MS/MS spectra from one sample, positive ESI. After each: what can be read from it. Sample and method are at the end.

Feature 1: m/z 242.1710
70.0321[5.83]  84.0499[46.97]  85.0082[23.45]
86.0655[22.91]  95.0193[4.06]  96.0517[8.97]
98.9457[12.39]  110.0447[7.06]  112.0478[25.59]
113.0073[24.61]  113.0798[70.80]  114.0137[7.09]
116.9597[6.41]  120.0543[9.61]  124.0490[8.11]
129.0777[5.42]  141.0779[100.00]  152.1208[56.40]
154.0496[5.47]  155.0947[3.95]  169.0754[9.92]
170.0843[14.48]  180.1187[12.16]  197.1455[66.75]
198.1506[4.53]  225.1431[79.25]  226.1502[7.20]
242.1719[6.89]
Losses from the precursor: NH3 to 225.1431. Observed at 40 s.

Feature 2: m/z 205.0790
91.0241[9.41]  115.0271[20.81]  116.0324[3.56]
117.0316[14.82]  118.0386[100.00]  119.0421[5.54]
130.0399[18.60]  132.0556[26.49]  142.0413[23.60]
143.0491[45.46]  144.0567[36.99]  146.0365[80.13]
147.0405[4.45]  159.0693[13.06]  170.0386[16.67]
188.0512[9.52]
Not annotated. Observed at 43 s.

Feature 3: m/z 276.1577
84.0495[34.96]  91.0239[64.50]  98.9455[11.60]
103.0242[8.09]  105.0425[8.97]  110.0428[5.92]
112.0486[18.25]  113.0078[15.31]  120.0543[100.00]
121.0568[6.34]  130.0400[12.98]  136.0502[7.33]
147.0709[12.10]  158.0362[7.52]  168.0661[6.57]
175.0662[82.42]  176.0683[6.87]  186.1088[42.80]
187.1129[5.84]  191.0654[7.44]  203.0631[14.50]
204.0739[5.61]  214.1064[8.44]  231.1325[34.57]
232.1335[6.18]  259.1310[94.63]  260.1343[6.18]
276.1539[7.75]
Losses from the precursor: NH3 to 259.1310. By mass alone: 168.0661 C8H10NO3+. Observed at 47 s.

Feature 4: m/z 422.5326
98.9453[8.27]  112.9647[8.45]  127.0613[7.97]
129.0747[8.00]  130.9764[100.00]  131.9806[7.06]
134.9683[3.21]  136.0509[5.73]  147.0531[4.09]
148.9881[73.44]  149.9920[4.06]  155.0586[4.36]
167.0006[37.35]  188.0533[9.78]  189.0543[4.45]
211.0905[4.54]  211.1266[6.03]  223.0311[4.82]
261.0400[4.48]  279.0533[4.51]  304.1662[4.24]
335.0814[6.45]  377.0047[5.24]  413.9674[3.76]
Reads as inorganic or metal-containing ion. Observed at 48 s.

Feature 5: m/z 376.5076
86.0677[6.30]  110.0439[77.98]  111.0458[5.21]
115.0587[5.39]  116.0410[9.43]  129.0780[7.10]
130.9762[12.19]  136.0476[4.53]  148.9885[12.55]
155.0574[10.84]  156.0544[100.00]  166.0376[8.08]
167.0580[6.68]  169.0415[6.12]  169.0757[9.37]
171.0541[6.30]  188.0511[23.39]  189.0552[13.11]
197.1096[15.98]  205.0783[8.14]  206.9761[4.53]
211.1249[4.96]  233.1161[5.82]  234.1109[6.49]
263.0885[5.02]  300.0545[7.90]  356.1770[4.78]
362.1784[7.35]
Reads as inorganic or metal-containing ion. This scan alone may not settle the call. Observed at 53 s.

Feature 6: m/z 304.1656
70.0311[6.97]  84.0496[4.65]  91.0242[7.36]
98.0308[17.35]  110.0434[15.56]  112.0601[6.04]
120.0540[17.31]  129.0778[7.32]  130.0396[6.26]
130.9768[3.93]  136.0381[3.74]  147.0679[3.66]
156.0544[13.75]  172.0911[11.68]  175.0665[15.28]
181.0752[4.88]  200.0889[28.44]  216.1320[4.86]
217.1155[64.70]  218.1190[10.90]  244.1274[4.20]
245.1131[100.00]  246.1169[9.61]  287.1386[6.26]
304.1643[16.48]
Probably not a sample metabolite as such: magnesium adduct ion, MgC14H29O3Cl+. Observed at 60 s.

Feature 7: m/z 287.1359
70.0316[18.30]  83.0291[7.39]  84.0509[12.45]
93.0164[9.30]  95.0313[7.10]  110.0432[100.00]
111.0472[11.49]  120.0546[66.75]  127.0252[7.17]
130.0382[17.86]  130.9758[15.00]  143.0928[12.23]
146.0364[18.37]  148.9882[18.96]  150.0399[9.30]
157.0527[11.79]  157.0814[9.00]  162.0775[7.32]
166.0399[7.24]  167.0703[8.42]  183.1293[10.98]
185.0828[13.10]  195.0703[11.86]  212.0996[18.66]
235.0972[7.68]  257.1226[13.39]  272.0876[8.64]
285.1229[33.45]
By mass alone: 162.0775 C7H8N5+, 143.0928 C5H11N4O+. Observed at 67 s.

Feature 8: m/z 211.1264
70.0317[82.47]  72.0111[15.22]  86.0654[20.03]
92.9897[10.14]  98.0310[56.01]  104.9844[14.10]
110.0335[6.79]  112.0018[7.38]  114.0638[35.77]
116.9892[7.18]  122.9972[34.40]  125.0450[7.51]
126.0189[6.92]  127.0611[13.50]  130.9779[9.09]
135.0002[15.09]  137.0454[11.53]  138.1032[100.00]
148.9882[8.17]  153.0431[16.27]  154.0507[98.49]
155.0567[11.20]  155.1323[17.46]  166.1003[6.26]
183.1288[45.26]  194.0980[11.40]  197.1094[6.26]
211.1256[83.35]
No annotation. Observed at 82 s.

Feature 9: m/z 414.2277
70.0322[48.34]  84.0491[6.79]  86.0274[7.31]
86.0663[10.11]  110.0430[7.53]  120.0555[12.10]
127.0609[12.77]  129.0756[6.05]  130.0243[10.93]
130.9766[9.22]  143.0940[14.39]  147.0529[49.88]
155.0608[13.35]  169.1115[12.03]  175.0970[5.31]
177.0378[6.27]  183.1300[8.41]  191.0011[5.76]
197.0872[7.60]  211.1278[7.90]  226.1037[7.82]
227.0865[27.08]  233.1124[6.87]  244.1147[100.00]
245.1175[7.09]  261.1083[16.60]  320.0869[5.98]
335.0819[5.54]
Probably not a sample metabolite as such: magnesium adduct ion, MgC18H36N3O4S+. Observed at 83 s.

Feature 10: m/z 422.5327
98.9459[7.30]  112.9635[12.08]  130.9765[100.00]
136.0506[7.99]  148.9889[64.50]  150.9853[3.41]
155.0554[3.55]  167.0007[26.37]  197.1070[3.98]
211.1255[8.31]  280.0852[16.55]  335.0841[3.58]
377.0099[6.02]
Reads as inorganic or metal-containing ion. Observed at 89 s.

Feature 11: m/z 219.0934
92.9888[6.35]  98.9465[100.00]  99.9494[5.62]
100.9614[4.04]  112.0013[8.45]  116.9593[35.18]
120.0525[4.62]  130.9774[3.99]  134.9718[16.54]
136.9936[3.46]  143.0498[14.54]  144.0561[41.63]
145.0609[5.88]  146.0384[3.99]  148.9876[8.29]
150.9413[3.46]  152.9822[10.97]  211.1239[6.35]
Reads as inorganic or metal-containing ion. Observed at 98 s.

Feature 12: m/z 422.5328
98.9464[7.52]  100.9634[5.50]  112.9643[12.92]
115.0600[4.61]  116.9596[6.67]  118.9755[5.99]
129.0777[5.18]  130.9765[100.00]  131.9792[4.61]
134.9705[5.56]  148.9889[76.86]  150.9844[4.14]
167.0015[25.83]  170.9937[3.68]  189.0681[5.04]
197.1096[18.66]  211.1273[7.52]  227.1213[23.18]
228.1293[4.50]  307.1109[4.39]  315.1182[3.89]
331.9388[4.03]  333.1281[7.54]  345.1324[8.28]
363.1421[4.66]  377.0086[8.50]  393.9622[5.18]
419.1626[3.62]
Reads as inorganic or metal-containing ion. Observed at 126 s.

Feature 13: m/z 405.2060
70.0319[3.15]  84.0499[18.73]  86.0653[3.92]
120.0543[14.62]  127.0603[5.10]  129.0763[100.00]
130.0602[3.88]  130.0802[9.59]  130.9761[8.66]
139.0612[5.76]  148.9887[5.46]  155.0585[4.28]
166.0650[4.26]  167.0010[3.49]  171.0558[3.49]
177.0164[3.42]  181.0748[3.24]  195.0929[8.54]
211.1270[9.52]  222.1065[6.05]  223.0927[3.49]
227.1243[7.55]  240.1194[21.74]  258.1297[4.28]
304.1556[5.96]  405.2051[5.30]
Probably not a sample metabolite as such: magnesium adduct ion, MgC14H34N2O8Na+. Observed at 128 s.

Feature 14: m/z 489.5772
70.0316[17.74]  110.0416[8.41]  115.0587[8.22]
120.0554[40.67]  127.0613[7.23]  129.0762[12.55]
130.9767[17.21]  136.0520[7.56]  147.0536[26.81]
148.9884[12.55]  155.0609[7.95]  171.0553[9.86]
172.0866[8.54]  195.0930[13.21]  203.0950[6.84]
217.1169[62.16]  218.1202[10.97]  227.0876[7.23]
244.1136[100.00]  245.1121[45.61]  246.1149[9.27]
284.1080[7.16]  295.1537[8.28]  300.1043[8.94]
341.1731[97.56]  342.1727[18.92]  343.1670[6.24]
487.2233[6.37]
By mass alone: 172.0866 C10H10N3+. Observed at 130 s.

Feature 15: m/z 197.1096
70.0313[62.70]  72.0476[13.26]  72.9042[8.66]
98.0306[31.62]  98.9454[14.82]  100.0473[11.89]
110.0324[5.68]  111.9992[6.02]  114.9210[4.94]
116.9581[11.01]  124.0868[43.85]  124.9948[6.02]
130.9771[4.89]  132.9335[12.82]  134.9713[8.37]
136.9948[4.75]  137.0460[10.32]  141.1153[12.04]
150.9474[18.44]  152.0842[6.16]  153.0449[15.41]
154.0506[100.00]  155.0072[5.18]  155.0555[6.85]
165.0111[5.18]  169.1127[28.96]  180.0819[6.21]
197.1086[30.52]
No annotation. Observed at 136 s.

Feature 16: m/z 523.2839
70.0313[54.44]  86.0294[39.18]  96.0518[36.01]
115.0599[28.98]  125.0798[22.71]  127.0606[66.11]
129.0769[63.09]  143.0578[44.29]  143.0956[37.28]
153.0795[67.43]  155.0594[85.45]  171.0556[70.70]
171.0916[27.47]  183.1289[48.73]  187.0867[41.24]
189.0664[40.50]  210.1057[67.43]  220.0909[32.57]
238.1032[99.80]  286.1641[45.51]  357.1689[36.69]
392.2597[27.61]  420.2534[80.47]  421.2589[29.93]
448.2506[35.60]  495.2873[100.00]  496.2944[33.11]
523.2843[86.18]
Losses from the precursor: CO to 495.2873, C2H5NO2 to 448.2506. By mass alone: 171.0916 C11H11N2+. Observed at 142 s.

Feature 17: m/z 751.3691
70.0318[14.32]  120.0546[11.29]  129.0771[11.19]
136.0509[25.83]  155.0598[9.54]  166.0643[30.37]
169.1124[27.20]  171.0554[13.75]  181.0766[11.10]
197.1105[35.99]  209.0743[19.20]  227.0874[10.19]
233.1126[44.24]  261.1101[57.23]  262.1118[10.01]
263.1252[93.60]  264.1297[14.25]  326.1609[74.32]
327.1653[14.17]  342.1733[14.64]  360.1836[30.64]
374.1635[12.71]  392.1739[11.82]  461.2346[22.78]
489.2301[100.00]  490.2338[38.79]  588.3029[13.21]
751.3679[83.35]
Ion formula probably C38H51N6O10+. The call may need more than this one scan. Observed at 185 s.
Chance of each structure for C38H50N6O10 [M+H]+: CC(C)C(NC(=O)C1CCCN1C(=O)C(N)Cc1ccc(O)cc1)C(=O)NC(CCC(=O)O)C(=O)N1CCCC1C(=O)NC(Cc1ccccc1)C(=O)O 49% | other 51%

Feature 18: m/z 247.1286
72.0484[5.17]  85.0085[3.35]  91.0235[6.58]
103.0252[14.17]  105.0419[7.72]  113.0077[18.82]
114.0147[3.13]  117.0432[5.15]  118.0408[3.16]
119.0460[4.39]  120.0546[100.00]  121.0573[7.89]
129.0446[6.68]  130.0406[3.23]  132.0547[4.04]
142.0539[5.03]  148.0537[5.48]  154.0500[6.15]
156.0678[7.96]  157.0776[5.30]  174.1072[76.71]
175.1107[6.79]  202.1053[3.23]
No confident match or formula. Observed at 188 s.

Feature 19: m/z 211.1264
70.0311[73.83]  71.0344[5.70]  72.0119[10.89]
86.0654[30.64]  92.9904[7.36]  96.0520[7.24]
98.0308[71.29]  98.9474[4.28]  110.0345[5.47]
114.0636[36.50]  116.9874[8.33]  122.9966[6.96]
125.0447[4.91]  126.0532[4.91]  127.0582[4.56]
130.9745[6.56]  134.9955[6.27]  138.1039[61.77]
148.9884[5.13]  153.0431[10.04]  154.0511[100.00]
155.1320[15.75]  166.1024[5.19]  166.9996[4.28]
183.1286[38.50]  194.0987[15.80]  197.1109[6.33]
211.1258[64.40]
Losses from the precursor: NH3 to 194.0987. Observed at 236 s.

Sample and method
Organism: Micrococcus sp.
Mass spectrometer: impact HD
Study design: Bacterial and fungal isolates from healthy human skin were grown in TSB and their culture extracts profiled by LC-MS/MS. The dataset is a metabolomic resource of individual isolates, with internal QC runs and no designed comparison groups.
Material: culture extract of skin isolate
Extract: SPE HLB, 100% MeOH elution
Medium: TSB
Setting: human skin isolate
Dataset: Human Skin Microbiome Isolates
MassIVE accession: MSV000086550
